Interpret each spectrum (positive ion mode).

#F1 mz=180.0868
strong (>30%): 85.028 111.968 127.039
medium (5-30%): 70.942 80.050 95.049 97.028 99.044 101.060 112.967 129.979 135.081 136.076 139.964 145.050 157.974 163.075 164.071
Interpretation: Ion C6H14NO5+, likely [M+NH4]+ of C6H10O5; structure open. Some main peaks are unassigned, so the spectrum may be mixed. tR 0.9 min.

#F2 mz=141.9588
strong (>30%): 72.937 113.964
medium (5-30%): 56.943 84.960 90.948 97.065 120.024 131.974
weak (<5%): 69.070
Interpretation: Reads as inorganic or metal-containing ion. (p = 0.80). tR 0.8 min.

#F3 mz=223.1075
strong (>30%): 120.081 [C8H10N+] 166.086 [C9H12NO2+]
medium (5-30%): 121.084 155.975 167.090 177.102 [C10H13N2O+] 177.957 200.973
weak (<5%): 99.044 101.060 113.964 156.983 172.953 183.099 204.139 223.107 [C11H15N2O3+ (precursor)]
Interpretation: Likely Glycyl-phenylalanine, NCC(=O)NC(Cc1ccccc1)C(=O)O or a close isomer (C11H14N2O3, [M+H]+). Likely class: Carboxylic acids and derivatives. (p = 0.87). tR 0.9 min.
Ranked candidates for C11H14N2O3 [M+H]+: Glycyl-phenylalanine, NCC(=O)NC(Cc1ccccc1)C(=O)O, p=0.87; not listed, p=0.13

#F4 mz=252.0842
strong (>30%): 137.046 166.086 [C9H12NO2+] 252.084 [C10H15NNaO5+ (precursor)]
medium (5-30%): 60.045 [C2H6NO+] 69.070 [C5H9+] 70.065 [C4H8N+] 80.050 [C5H6N+] 84.081 [C5H10N+] 87.044 [C4H7O2+] 97.065 [C6H9O+] 103.039 [C4H7O3+] 120.081 [C8H10N+] 136.076 [C8H10NO+] 140.035 [C6H6NO3+] 163.086 206.082 207.113 237.123
Interpretation: Ion formula probably C10H15NNaO5+. Another ion of the same compound would help confirm this. (p = 0.86). tR 0.9 min.

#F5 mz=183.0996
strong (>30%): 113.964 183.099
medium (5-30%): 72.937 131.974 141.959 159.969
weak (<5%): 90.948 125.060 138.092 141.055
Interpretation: Reads as inorganic or metal-containing ion. (p = 0.80). tR 0.9 min.

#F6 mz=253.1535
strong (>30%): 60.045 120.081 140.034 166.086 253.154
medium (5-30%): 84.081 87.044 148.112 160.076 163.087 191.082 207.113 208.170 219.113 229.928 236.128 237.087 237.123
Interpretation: Neutral losses: NH3 to 236.128. Fragments with one fitting formula: 148.112 C10H14N+, 140.034 C6H6NO3+, 120.081 C8H10N+, 87.044 C4H7O2+, 84.081 C5H10N+, 60.045 C2H6NO+. Often a marker: 120.081 (phenylalanine immonium), 84.081 (lysine or pipecolate immonium); isomers are possible. tR 0.8 min.

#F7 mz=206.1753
strong (>30%): 125.096 [C8H13O+] 143.107 [C8H15O2+] 153.055
medium (5-30%): 71.050 [C4H7O+] 97.065 [C6H9O+] 97.101 [C7H13+] 107.086 [C8H11+] 111.044 125.060 143.071 144.110 155.107 156.975 161.060 171.065 178.050 184.970 201.934
Interpretation: Ion C10H24NO3+, likely [M+NH4]+ of C10H20O3; structure open. (p = 0.81). tR 0.9 min.

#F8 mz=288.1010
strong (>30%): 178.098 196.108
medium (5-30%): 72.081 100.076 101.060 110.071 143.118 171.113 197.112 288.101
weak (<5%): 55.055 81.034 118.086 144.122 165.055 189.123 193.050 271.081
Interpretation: Candidate ion formulas, none certain: C11H18N3O4S+ 0.60. Top candidate: [M+H]+ of C11H17N3O4S. Under C11H18N3O4S+: fragments: 196.108 C9H14N3O2+, 193.050 C10H9O4+, 178.098 C9H12N3O+, 171.113 C8H15N2O2+, 143.118 C7H15N2O+, 118.086 C5H12NO2+, 110.071 C5H8N3+, 101.060 C5H9O2+, 100.076 C5H10NO+, 81.034 C5H5O+, 72.081 C4H10N+. tR 0.9 min.

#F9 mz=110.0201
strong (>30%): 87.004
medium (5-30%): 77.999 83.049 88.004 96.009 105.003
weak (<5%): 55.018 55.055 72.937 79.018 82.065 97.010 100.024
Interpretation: Probably not a sample metabolite as such: magnesium adduct ion, MgC2H4N3O+. (p = 0.91). tR 0.9 min.

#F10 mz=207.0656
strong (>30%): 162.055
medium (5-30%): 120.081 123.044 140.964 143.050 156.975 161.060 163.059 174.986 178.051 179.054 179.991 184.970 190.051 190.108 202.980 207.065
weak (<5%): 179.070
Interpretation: Ion formula probably C11H11O4+. A better scan would help confirm this. Some main peaks are unassigned, so the spectrum may be mixed. tR 0.8 min.

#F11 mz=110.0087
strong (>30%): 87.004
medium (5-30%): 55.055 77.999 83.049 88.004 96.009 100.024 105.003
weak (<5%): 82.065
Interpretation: Probably not a sample metabolite as such: magnesium adduct ion, MgC3H4NO2+. (p = 0.94). tR 0.8 min.

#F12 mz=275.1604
strong (>30%): 184.097 [C9H14NO3+] 212.092 [C10H14NO4+] 231.076
medium (5-30%): 70.065 [C4H8N+] 72.081 [C4H10N+] 84.081 [C5H10N+] 99.044 [C5H7O2+] 100.076 [C5H10NO+] 118.086 [C5H12NO2+] 129.102 [C6H13N2O+] 138.092 [C8H12NO+] 166.086 [C9H12NO2+] 172.952 185.100 213.095 223.096 230.102 [C10H16NO5+] 241.107
Interpretation: Ion formula probably C12H23N2O5+. (p = 0.86). tR 0.9 min.

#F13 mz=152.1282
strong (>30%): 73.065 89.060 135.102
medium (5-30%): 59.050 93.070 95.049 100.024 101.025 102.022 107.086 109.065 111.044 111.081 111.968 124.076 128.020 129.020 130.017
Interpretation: Tentatively 2-(2-Ethoxyethoxy)ethanol, CCOCCOCCO (C6H14O3, [M+NH4]+). tR 0.9 min.

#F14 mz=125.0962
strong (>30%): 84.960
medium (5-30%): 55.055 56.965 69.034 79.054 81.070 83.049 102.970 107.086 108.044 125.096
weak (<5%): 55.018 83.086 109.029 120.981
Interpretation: Ion C8H13O+, likely [M+H]+ of C8H12O; structure open. Some main peaks are unassigned, so the spectrum may be mixed. tR 0.9 min.

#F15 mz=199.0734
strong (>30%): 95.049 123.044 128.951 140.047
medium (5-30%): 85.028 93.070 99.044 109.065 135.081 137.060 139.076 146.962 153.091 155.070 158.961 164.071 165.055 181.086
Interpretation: Fragments with one fitting formula: 155.070 C8H11O3+, 137.060 C8H9O2+, 135.081 C9H11O+, 123.044 C7H7O2+, 109.065 C7H9O+, 99.044 C5H7O2+, 95.049 C6H7O+, 93.070 C7H9+, 85.028 C4H5O2+. tR 0.9 min.

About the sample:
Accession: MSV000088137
